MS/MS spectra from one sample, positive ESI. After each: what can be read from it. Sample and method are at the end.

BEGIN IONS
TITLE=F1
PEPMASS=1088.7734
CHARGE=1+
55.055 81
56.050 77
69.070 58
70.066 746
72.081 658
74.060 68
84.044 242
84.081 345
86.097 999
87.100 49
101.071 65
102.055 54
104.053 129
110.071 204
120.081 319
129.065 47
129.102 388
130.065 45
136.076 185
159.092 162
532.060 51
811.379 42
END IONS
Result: Small ions: 159.092 C10H11N2+, 120.081 C8H10N+, 102.055 C4H8NO2+, 101.071 C4H9N2O+, 86.097 C5H12N+, 84.081 C5H10N+, 84.044 C4H6NO+, 74.060 C3H8NO+, 72.081 C4H10N+, 70.066 C4H8N+, 69.070 C5H9+, 56.050 C3H6N+, 55.055 C4H7+. Observed at 5.7 min.

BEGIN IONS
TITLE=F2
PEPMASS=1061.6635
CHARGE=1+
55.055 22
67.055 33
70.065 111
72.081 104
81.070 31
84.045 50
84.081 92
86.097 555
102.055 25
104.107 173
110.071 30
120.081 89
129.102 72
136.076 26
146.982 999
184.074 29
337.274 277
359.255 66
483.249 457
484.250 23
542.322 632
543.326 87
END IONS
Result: Small ions: 120.081 C8H10N+, 104.107 C5H14NO+, 86.097 C5H12N+, 84.081 C5H10N+, 84.045 C4H6NO+, 72.081 C4H10N+, 70.065 C4H8N+. Observed at 6.0 min.

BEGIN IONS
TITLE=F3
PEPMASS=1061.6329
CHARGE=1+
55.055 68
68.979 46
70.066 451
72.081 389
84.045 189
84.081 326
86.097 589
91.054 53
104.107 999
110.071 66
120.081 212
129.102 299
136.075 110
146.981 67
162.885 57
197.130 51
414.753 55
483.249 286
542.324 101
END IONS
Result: Small ions: 120.081 C8H10N+, 104.107 C5H14NO+, 91.054 C7H7+, 86.097 C5H12N+, 84.081 C5H10N+, 84.045 C4H6NO+, 72.081 C4H10N+, 70.066 C4H8N+, 55.055 C4H7+. Observed at 6.0 min.

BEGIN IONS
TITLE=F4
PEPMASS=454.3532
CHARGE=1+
95.086 44 C7H11+
101.060 52 C5H9O2+
107.086 30
129.091 41 C7H13O2+
133.101 26
145.101 70 C11H13+
147.117 23
159.117 70 C12H15+
161.133 24
199.148 71 C15H19+
209.133 66 C16H17+
211.148 74 C16H19+
213.164 103 C16H21+
227.144 61 C16H19O+
227.180 60 C17H23+
241.195 27
319.243 128
337.252 169 C24H33O+
383.295 999 C26H39O2+ (loss of H9NO3)
384.298 138
401.305 310 C26H41O3+ (loss of 2 H2O + NH3)
402.308 25
END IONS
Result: [M+NH4]+ of C26H44O5; probably CCOC(=O)CCC(C)C1CCC2C3C(O)CC4CC(O)CCC4(C)C3CC(O)C12C or a near isomer. Observed at 6.0 min.
Candidates for C26H44O5 [M+NH4]+, with the chance of each: CCOC(=O)CCC(C)C1CCC2C3C(O)CC4CC(O)CCC4(C)C3CC(O)C12C (48%); CCOC(=O)CCC(C)C1CCC2C3C(O)C(O)C4CC(O)CCC4(C)C3CCC12C (5%); CCC1C(O)C2C(CCC3(C)C2CC(O)C3C(C)CCC(=O)O)C2(C)CCC(O)CC12 (4%); CCC1(O)CC2CC(O)CCC2(C)C2CC(O)C3(C)C(C(C)CCC(=O)O)CCC3C21 (4%); other (39%)

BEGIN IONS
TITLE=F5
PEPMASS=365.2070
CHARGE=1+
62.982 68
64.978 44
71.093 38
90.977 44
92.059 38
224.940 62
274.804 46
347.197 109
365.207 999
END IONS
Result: Tentative composition C17H30N2NaO5+. This ion alone may not settle the call. Observed at 6.5 min.

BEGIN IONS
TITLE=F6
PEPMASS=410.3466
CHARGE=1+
57.070 135 C4H9+
71.086 118 C5H11+
81.070 53 C6H9+
81.878 45
82.945 67
85.101 124 C6H13+
86.097 67
89.060 999
90.977 216
130.050 79
133.086 554
148.060 125
148.169 49
239.149 135 C10H23O6+
337.206 94
393.320 135 C21H45O6+ (loss of NH3)
END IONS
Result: [M+NH4]+ of C21H44O6; a weak lead is 2-[2-[2-[2-(2-undecoxyethoxy)ethoxy]ethoxy]ethoxy]ethanol, CCCCCCCCCCCOCCOCCOCCOCCOCCO or something close to it. Observed at 6.8 min.
Candidates for C21H44O6 [M+NH4]+, with the chance of each: 2-[2-[2-[2-(2-undecoxyethoxy)ethoxy]ethoxy]ethoxy]ethanol, CCCCCCCCCCCOCCOCCOCCOCCOCCO (65%); other (35%)

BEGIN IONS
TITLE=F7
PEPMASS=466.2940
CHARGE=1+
64.978 110
81.070 127 C6H9+
95.086 115 C7H11+
113.000 367 CH6O4P+
115.865 65
136.076 337 C8H10NO+
165.056 164 C9H9O3+
169.026 999 C4H10O5P+
182.081 173 C9H12NO3+
194.936 140
227.955 83
262.922 353
337.275 169 C21H37O3+
END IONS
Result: Tentative composition C22H45NO7P+. A better scan would help confirm this. Observed at 6.8 min.
Candidates for C22H41O7P [M+NH4]+, with the chance of each: CCCCCC=CCC=CCCCCCCCC(=O)OCC(O)COP(=O)(O)OC (30%); other (70%)

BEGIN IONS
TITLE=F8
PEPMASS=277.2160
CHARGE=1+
57.935 60
65.030 57
67.055 116 C5H7+
79.054 120 C6H7+
81.070 305 C6H9+
90.977 132
93.070 338 C7H9+
107.086 299 C8H11+
109.102 70 C8H13+
119.085 102 C9H11+
121.102 607 C9H13+
135.117 390 C10H15+
161.133 93 C12H17+
165.055 78
213.923 620
277.216 999 C18H29O2+ precursor
END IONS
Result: Composition C18H29O2+; not identified further. Observed at 7.1 min.

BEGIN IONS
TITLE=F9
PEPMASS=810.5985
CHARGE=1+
86.097 580 C5H12N+
146.982 999
184.074 963 C5H15NO4P+
185.078 95
488.157 58
627.529 211
END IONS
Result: Composition C46H85NO8P+; not identified further. Likely class: Glycerophospholipids. A better scan would help confirm this. Observed at 7.5 min.

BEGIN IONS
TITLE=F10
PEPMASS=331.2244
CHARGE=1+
67.901 23
74.955 24
117.943 23
140.925 25
149.060 142 C9H9O2+
196.096 23
331.225 999 C19H32NaO3+ precursor
END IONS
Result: Tentative composition C19H32NaO3+. This ion alone may not settle the call. Observed at 7.5 min.

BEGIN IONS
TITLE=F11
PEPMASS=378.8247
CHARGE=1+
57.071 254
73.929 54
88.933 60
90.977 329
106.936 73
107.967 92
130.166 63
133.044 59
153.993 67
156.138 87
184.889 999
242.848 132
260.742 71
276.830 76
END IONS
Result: Reads as inorganic or metal-containing ion. Observed at 8.2 min.

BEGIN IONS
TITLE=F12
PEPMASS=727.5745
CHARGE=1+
57.070 91 C4H9+
71.073 107
71.086 93 C5H11+
81.070 59 C6H9+
83.086 55 C6H11+
86.097 846 C5H12N+
109.934 55
146.982 999 C2H5NaO4P+
148.812 64
201.183 58
350.693 63
447.347 66
450.162 72
544.504 496
668.504 491 C36H72NNaO6P+ (loss of C3H9N)
END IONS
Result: C39H81N2NaO6P+; most likely C39H81N2O6P as [M+Na]+. No structure assigned. Observed at 8.3 min.

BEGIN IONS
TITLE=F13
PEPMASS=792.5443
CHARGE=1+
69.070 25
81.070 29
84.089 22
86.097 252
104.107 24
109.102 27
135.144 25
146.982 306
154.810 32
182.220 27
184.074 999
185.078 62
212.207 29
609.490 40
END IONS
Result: Tentative composition C45H77NO8P+. Observed at 8.4 min.

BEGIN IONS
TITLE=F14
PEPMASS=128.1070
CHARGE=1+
55.055 46 C4H7+ (loss of C3H7NO)
58.066 57 C3H8N+ (loss of C4H6O)
59.061 20
60.045 202 C2H6NO+ (loss of C5H8)
69.070 189 C5H9+ (loss of C2H5NO)
70.066 80 C4H8N+ (loss of C3H6O)
82.065 477 C5H8N+ (loss of C2H6O)
84.081 67 C5H10N+ (loss of C2H4O)
85.076 20
86.060 11
87.092 39
88.076 21 C4H10NO+ (loss of C3H4)
100.076 145 C5H10NO+ (loss of C2H4)
104.952 12
111.055 11
128.107 999 C7H14NO+ precursor
END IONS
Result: Tentative composition C7H14NO+. The call may need more than this one scan. Observed at 9.0 min.
